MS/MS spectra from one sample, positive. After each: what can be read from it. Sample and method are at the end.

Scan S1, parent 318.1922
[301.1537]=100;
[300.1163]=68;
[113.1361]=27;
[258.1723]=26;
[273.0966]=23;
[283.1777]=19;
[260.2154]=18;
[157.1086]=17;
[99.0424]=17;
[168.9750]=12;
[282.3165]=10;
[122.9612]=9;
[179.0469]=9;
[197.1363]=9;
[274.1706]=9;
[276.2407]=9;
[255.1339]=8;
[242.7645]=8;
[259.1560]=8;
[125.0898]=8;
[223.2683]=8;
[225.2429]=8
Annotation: Losses from the precursor: C2H4O2 to 258.1723. By mass alone: 157.1086 C6H13N4O+. No confident formula. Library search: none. Retention 0.2 min.

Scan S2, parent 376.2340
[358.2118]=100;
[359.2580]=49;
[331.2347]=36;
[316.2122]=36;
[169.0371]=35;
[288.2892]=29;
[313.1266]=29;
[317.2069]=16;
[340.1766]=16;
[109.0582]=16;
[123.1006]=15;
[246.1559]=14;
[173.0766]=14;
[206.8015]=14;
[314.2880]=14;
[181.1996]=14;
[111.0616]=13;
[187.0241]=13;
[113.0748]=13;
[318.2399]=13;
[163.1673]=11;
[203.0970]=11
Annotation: Losses from the precursor: C2H4O2 to 316.2122. No confident formula. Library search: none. Retention 0.3 min.

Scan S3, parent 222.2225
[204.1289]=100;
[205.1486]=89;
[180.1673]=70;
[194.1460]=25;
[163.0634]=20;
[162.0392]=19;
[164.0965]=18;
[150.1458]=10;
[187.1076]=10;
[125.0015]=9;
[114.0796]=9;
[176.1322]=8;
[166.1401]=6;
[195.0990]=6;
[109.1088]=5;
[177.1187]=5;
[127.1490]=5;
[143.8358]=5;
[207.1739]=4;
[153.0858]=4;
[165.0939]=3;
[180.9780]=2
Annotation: Ion formula probably C15H28N+. This scan alone may not settle the call. Much of the strong signal is not assigned to this ion. Retention 0.5 min.

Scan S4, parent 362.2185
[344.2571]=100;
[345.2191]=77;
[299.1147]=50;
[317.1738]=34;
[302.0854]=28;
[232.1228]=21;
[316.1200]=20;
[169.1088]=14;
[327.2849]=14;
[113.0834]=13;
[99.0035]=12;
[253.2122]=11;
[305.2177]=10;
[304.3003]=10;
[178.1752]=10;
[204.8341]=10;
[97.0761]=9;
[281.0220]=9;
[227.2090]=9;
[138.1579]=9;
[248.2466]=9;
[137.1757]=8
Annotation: By mass alone: 169.1088 C7H13N4O+, 97.0761 C5H9N2+. No confident formula. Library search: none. Retention 0.8 min.

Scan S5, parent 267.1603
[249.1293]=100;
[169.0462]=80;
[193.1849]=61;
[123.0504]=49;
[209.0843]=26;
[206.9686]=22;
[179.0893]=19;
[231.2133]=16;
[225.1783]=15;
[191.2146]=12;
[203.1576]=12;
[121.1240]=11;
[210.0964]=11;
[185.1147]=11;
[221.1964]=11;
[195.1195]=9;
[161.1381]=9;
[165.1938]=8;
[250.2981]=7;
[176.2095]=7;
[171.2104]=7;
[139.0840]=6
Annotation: The ion is C15H23O4+. This scan alone may not settle the call. Much of the strong signal is not assigned to this ion. Retention 0.9 min.

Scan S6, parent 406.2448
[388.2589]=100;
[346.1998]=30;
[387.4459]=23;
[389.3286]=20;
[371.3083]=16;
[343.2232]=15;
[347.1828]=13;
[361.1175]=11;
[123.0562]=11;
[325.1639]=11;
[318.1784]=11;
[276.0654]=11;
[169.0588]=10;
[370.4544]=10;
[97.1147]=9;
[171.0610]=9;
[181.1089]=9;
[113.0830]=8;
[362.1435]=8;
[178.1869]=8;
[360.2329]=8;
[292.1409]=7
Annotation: By mass alone: 123.0562 C6H7N2O+. No confident formula. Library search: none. Retention 1.3 min.

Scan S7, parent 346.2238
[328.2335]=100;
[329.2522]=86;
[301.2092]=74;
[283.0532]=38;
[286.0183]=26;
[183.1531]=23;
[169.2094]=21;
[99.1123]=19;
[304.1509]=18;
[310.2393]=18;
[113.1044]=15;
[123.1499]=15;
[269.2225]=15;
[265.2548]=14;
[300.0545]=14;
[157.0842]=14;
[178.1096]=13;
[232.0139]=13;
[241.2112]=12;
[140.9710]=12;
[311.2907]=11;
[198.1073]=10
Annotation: No confident formula. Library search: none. Retention 1.4 min.

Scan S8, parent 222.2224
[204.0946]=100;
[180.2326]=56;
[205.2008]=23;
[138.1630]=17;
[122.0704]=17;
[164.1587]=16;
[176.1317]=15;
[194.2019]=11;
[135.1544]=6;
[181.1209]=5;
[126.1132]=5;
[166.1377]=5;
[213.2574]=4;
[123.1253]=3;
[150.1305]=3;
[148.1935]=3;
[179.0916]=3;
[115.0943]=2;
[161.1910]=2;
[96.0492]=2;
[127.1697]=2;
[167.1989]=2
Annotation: Ion formula probably C15H28N+. Much of the strong signal is not assigned to this ion. Retention 1.5 min.

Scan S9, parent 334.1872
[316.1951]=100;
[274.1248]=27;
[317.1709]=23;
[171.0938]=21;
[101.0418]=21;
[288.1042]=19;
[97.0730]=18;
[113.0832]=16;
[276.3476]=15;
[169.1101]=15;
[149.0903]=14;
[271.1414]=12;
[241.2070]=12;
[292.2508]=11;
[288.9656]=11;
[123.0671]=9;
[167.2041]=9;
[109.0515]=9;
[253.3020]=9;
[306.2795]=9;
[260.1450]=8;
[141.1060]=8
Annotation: By mass alone: 123.0671 C5H7N4+, 109.0515 C4H5N4+. No confident formula. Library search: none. Retention 1.6 min.

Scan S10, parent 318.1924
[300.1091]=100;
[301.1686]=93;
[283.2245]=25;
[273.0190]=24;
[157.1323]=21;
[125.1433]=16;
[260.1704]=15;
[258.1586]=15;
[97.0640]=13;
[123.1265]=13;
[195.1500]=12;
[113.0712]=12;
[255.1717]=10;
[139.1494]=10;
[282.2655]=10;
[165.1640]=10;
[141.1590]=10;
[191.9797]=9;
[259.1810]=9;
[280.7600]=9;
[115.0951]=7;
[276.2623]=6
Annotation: By mass alone: 165.1640 C12H21+, 113.0712 C5H9N2O+. No confident formula. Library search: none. Retention 1.6 min.

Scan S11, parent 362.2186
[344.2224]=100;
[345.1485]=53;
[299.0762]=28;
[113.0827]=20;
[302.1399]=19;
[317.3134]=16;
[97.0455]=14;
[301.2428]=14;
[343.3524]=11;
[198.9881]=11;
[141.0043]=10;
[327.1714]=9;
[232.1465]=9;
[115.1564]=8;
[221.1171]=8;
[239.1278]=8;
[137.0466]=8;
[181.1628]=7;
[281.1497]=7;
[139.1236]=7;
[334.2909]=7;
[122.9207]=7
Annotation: By mass alone: 139.1236 C8H15N2+, 137.0466 C5H5N4O+, 113.0827 C4H9N4+. No confident formula. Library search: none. Retention 2.2 min.

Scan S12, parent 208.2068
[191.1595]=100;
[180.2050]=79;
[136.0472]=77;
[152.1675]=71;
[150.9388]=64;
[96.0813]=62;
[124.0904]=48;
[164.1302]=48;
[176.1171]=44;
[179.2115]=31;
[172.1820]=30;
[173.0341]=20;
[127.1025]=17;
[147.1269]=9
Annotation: Ion formula probably C14H26N+. This scan alone may not settle the call. Much of the strong signal is not assigned to this ion. Retention 2.3 min.

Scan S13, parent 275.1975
[214.1447]=100 <C11H20NO3+ (C2H7NO lost)>;
[275.1976]=28 <C13H27N2O4+ precursor>;
[214.1096]=1;
[214.1818]=1
Annotation: Ion formula probably C13H27N2O4+. Confidence 0.88. Retention 2.3 min.

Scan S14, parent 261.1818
[200.1290]=100 <C10H18NO3+ (C2H7NO lost)>;
[261.1819]=34 <C12H25N2O4+ precursor>;
[200.1620]=1
Annotation: Ion formula probably C12H25N2O4+. Confidence 0.78. Retention 2.3 min.

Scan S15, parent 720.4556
[229.1444]=100 <C12H21O4+>;
[211.1336]=98 <C12H19O3+>;
[129.0551]=97 <C6H9O3+>;
[111.0444]=78 <C6H7O2+>;
[101.0599]=23 <C5H9O2+>;
[147.0654]=22 <C6H11O4+>;
[133.0863]=20 <C6H13O3+>;
[141.0913]=19 <C8H13O2+>;
[201.1129]=19 <C10H17O4+>;
[457.2791]=18;
[339.1816]=17 <C18H27O6+>;
[439.2707]=17 <C24H39O7+>;
[193.1229]=15 <C12H17O2+>;
[329.2333]=9 <C18H33O5+>;
[421.2611]=8;
[357.1926]=7 <C18H29O7+>;
[321.1710]=6 <C18H25O5+>;
[289.1657]=6 <C14H25O6+>;
[247.1555]=5 <C12H23O5+>;
[143.0710]=5 <C7H11O3+>;
[131.0704]=5 <C6H11O3+>;
[177.1126]=5 <C8H17O4+>
Annotation: Likely formula C36H62O13 ([M+NH4]+, ion C36H66NO13+). Confidence 0.89. Retention 2.4 min.
Ranked candidates for C36H62O13 [M+NH4]+: O=C(O)CCCCC(=O)OCCCCCCOC(=O)CCCCC(=O)OCCCCCCOC(=O)CCCCC(=O)OCCCCCCO (in silico), p=12% | other, p=88%

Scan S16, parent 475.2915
[129.0552]=100 <C6H9O3+>;
[111.0445]=91 <C6H7O2+>;
[211.1338]=73 <C12H19O3+>;
[229.1443]=54 <C12H21O4+>;
[132.0449]=48;
[147.0658]=25 <C6H11O4+>;
[101.0600]=23 <C5H9O2+>;
[216.0332]=18;
[141.0915]=16 <C8H13O2+>;
[101.0964]=14 <C6H13O+>;
[143.0708]=12 <C7H11O3+>;
[155.0168]=12;
[107.0705]=12 <C4H11O3+>;
[413.2090]=12;
[193.1234]=10 <C12H17O2+>;
[269.0937]=10;
[313.1195]=9;
[225.1035]=8;
[339.1824]=8;
[150.0557]=7;
[216.1236]=6;
[260.1142]=6
Annotation: Ion formula probably C24H43O9+. Confidence 0.53. Retention 2.4 min.
Ranked candidates for C24H42O9 [M+H]+: CCCCOC(=O)CCCCC(=O)OCCOCCOC(=O)CCCCC(=O)OCCCC, p=14% | other, p=86%

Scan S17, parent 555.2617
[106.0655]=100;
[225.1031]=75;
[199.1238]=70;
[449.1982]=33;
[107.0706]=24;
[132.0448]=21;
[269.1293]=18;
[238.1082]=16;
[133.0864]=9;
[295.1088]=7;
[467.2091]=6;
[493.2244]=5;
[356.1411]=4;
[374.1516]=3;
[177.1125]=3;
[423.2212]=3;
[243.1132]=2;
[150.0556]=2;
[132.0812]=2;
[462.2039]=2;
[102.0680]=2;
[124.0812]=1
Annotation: By mass alone: 133.0864 C6H13O3+, 106.0655 C7H8N+. Ranked ion formulas (unconfirmed): C32H35N4O5+ 0.17. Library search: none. Retention 2.5 min.

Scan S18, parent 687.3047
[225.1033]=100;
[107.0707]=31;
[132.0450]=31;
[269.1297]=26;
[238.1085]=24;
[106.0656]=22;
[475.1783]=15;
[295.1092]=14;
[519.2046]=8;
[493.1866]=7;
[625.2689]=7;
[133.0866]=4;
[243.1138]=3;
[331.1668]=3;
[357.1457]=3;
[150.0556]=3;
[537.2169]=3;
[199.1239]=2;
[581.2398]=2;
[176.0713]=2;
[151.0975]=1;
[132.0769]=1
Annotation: By mass alone: 107.0707 C4H11O3+, 106.0656 C7H8N+. Ranked ion formulas (unconfirmed): C37H43N4O9+ 0.09. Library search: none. Retention 2.5 min.

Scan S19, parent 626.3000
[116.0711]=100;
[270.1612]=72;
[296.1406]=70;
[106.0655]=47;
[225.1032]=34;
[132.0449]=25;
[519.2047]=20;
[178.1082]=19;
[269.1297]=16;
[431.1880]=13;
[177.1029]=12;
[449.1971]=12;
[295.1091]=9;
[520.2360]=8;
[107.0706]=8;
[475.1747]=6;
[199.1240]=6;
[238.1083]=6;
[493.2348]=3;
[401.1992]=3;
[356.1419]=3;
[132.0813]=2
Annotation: By mass alone: 116.0711 C5H10NO2+, 106.0655 C7H8N+. No confident formula. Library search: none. Retention 2.9 min.

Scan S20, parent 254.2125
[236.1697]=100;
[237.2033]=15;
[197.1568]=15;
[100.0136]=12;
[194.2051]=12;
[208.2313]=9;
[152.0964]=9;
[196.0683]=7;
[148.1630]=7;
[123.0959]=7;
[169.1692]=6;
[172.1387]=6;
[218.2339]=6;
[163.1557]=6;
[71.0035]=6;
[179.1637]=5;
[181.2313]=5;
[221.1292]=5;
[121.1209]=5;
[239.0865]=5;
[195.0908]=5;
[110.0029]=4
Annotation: Ion formula probably C15H28NO2+. Possibly formed in the source. Much of the strong signal is not assigned to this ion. Retention 3.0 min.

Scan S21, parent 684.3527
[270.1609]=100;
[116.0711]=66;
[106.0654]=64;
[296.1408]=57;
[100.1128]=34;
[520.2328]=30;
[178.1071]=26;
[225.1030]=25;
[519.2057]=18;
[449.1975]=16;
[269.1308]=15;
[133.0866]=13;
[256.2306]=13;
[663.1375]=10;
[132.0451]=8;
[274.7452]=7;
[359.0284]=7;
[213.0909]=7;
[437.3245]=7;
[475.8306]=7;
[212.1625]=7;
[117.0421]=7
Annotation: By mass alone: 133.0866 C6H13O3+, 116.0711 C5H10NO2+, 106.0654 C7H8N+, 100.1128 C6H14N+. No confident formula. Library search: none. Retention 3.0 min.

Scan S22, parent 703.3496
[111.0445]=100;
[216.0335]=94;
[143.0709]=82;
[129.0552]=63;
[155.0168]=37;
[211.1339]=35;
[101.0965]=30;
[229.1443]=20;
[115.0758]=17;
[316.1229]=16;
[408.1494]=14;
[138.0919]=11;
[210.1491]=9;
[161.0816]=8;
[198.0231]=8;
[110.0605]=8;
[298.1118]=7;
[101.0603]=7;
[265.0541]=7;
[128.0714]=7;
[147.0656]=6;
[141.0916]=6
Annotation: Ranked ion formulas (unconfirmed): C40H46F3N4O4+ 0.84. The first would be C40H45F3N4O4 as [M+H]+. If C40H46F3N4O4+: fragment formulas: 229.1443 C12H21O4+, 210.1491 C12H20NO2+, 161.0816 C7H13O4+, 155.0168 C5HF2N4+, 147.0656 C6H11O4+, 143.0709 C7H11O3+, 141.0916 C8H13O2+, 138.0919 C8H12NO+, 129.0552 C6H9O3+, 128.0714 C6H10NO2+, 115.0758 C6H11O2+, 111.0445 C6H7O2+, 110.0605 C6H8NO+, 101.0965 C6H13O+, 101.0603 C5H9O2+. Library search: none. Retention 3.0 min.

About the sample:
Species: Homo sapiens
Mass spectrometer: LTQ Orbitrap Velos
Preparation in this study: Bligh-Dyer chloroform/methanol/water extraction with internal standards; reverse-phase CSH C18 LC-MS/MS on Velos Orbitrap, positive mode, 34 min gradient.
Time: 24 h
Material: cells
Strain: HEK293T-ACE2
Treatment: SARS-CoV-2 infection (USA-WA1/2020)
Title: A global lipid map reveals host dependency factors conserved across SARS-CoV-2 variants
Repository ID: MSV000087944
